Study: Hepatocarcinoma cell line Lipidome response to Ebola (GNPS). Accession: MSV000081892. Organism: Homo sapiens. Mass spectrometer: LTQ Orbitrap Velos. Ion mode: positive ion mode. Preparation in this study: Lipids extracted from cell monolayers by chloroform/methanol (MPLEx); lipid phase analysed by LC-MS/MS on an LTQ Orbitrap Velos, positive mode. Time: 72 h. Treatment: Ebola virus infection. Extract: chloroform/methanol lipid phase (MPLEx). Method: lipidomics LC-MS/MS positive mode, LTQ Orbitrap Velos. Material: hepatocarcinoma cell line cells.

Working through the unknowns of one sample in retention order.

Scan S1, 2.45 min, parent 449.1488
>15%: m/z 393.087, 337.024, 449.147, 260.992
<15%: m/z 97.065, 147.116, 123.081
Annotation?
Precursor loses C4H8 to 393.087. Candidate ion formulas, none certain: C20H25N4O6S+, score 0.21.

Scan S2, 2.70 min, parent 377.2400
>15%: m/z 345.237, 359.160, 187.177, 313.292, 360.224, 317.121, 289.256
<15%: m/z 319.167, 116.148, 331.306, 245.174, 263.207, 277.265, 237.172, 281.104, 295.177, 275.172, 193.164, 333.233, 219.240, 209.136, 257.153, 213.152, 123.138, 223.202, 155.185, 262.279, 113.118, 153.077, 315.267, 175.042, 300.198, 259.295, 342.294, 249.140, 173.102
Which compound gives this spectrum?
Best ion formula, uncertain: C16H33N4O6+. This scan alone may not settle the call. Some main peaks are unassigned, so the spectrum may be mixed.

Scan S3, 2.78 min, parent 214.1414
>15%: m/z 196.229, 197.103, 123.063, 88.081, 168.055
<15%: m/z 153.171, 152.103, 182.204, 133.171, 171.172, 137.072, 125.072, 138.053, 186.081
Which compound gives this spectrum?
Unknown.

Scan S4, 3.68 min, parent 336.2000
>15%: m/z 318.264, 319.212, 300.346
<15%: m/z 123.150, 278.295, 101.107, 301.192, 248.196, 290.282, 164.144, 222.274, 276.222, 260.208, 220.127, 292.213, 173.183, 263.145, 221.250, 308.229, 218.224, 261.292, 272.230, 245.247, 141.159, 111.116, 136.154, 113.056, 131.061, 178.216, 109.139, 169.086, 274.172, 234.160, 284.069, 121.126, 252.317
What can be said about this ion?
Low-mass fragments fit 164.144 C11H18N+, 101.107 C5H13N2+.

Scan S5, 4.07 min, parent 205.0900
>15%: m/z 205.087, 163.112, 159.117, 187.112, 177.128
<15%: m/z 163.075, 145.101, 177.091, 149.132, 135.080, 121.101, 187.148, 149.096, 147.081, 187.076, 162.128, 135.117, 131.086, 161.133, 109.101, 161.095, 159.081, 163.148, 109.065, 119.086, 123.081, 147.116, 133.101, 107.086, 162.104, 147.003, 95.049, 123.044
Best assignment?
Low-mass fragments fit 133.101 C10H13+, 109.101 C8H13+.

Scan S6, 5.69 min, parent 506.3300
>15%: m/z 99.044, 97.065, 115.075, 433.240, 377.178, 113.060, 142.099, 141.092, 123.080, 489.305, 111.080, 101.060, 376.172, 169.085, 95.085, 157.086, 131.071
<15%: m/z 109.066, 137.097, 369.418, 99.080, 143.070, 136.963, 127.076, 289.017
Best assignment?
Precursor loses NH3 to 489.305. Low-mass fragments fit 157.086 C8H13O3+, 143.070 C7H11O3+, 141.092 C8H13O2+, 137.097 C9H13O+, 131.071 C6H11O3+, 127.076 C7H11O2+, 123.080 C8H11O+, 115.075 C6H11O2+, 113.060 C6H9O2+, 111.080 C7H11O+, 101.060 C5H9O2+, 99.044 C5H7O2+, 97.065 C6H9O+, 95.085 C7H11+. Candidate ion formulas, none certain: C29H48NO4S+, score 0.43.

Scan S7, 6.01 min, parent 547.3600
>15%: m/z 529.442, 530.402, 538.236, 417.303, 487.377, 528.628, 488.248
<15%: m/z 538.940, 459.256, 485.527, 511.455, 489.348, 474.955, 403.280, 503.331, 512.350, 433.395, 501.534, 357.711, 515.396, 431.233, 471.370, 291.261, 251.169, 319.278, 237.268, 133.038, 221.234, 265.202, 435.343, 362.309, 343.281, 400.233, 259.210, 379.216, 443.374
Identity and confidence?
Best ion formula, uncertain: C30H52NaO7+. This scan alone may not settle the call. Some main peaks are unassigned, so the spectrum may be mixed.

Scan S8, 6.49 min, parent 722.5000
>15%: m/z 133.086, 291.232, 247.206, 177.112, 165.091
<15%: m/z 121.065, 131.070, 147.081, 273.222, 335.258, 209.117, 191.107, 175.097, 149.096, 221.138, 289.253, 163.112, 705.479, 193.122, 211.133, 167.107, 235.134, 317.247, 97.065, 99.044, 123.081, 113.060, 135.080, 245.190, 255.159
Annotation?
Tentatively CCCCCCCCCc1ccc(OCCOCCOCCOCCOCCOCCOCCOCCOCCOCCOCCO)cc1 or a related isomer (C37H68O12, [M+NH4]+). Likely class: Phenol ethers. (p = 0.53).
Chance of each structure for C37H68O12 [M+NH4]+: CCCCCCCCCc1ccc(OCCOCCOCCOCCOCCOCCOCCOCCOCCOCCOCCO)cc1, p=39%; CCCCCCC(C)(C)c1ccc(OCCOCCOCCOCCOCCOCCOCCOCCOCCOCCOCCO)cc1, p=5%; CCC(C)CCC(CC)c1ccc(OCCOCCOCCOCCOCCOCCOCCOCCOCCOCCOCCO)cc1, p=5%; CCCCCC(C)(CC)c1ccc(OCCOCCOCCOCCOCCOCCOCCOCCOCCOCCOCCO)cc1, p=4%; other, p=47%
Annotated peaks: m/z 121.065 C8H9O+; m/z 131.070 C6H11O3+; m/z 133.086 C6H13O3+; m/z 147.081 C10H11O+; m/z 149.096 C10H13O+; m/z 163.112 C11H15O+; m/z 165.091 C10H13O2+; m/z 175.097 C8H15O4+; m/z 177.112 C8H17O4+; m/z 191.107 C12H15O2+; m/z 193.122 C12H17O2+; m/z 209.117 C12H17O3+; m/z 221.138 C10H21O5+; m/z 247.206 C17H27O+; m/z 273.222 C19H29O+; m/z 289.253 C20H33O+; m/z 291.232 C19H31O2+; m/z 335.258 C21H35O3+; m/z 705.479 C37H69O12+

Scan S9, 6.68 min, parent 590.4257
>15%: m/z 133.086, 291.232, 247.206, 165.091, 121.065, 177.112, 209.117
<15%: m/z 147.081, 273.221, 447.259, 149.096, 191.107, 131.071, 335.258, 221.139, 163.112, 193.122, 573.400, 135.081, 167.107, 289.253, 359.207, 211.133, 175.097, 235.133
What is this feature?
Tentatively CCCCCCCCCc1ccc(OCCOCCOCCOCCOCCOCCOCCOCCO)cc1 or a related isomer (C31H56O9, [M+NH4]+). (p = 0.52).
Chance of each structure for C31H56O9 [M+NH4]+: CCCCCCCCCc1ccc(OCCOCCOCCOCCOCCOCCOCCOCCO)cc1, p=32%; CCCCCCC(C)(C)c1ccc(OCCOCCOCCOCCOCCOCCOCCOCCO)cc1, p=6%; CCC(C)CCC(CC)c1ccc(OCCOCCOCCOCCOCCOCCOCCOCCO)cc1, p=4%; CCCCC(CCCC)c1ccc(OCCOCCOCCOCCOCCOCCOCCOCCO)cc1, p=4%; CCCCCC(C)(CC)c1ccc(OCCOCCOCCOCCOCCOCCOCCOCCO)cc1, p=3%; other, p=51%
Annotated peaks: m/z 121.065 C8H9O+; m/z 131.071 C6H11O3+; m/z 147.081 C10H11O+; m/z 149.096 C10H13O+; m/z 163.112 C11H15O+; m/z 165.091 C10H13O2+; m/z 191.107 C12H15O2+; m/z 209.117 C12H17O3+; m/z 247.206 C17H27O+; m/z 273.221 C19H29O+; m/z 291.232 C19H31O2+; m/z 447.259 C22H39O9+

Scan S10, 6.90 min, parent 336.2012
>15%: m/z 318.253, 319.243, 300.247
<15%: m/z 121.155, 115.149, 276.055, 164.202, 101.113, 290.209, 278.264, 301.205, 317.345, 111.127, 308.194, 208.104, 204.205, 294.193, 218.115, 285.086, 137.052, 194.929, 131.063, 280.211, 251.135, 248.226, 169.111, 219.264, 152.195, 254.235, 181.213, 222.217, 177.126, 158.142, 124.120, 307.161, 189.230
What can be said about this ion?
Best ion formula, uncertain: C15H30NO7+. Another ion of the same compound would help confirm this. Some main peaks are unassigned, so the spectrum may be mixed.

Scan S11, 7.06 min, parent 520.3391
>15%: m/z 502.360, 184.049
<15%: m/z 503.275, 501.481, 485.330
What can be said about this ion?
Composition C26H51NO7P+; not identified further. This scan alone may not settle the call. Some main peaks are unassigned, so the spectrum may be mixed.

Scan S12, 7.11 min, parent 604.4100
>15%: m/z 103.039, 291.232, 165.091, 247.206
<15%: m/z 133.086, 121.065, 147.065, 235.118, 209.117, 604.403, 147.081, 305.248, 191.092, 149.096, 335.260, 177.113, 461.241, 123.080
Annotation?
Low-mass fragments fit 147.065 C6H11O4+, 133.086 C6H13O3+, 121.065 C8H9O+, 103.039 C4H7O3+. Candidate ion formulas, none certain: C37H54N3O4+, score 0.24.

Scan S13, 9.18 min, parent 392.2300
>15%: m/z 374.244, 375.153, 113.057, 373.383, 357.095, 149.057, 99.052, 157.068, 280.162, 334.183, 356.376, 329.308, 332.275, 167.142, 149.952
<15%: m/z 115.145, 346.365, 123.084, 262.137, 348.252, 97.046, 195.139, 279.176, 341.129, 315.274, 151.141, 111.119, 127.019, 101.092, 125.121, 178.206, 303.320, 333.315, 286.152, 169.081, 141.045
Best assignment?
Low-mass fragments fit 141.045 C9H5N2+.

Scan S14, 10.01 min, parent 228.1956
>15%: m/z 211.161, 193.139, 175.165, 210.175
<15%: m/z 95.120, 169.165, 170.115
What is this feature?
Composition C13H26NO2+; not identified further. This scan alone may not settle the call. Some main peaks are unassigned, so the spectrum may be mixed.

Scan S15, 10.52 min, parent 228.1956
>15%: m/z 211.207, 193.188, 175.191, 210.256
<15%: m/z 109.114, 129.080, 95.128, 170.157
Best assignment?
Composition C13H26NO2+; not identified further. This scan alone may not settle the call. Some main peaks are unassigned, so the spectrum may be mixed.

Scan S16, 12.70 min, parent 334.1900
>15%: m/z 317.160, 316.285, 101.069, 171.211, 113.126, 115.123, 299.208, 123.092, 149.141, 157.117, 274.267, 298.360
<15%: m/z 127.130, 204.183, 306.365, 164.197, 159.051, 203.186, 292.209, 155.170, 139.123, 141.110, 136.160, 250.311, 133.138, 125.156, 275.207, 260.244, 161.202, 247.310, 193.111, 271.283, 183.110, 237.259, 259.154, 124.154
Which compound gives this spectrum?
Low-mass fragments fit 171.211 C12H27+, 139.123 C8H15N2+, 123.092 C7H11N2+, 115.123 C6H15N2+.
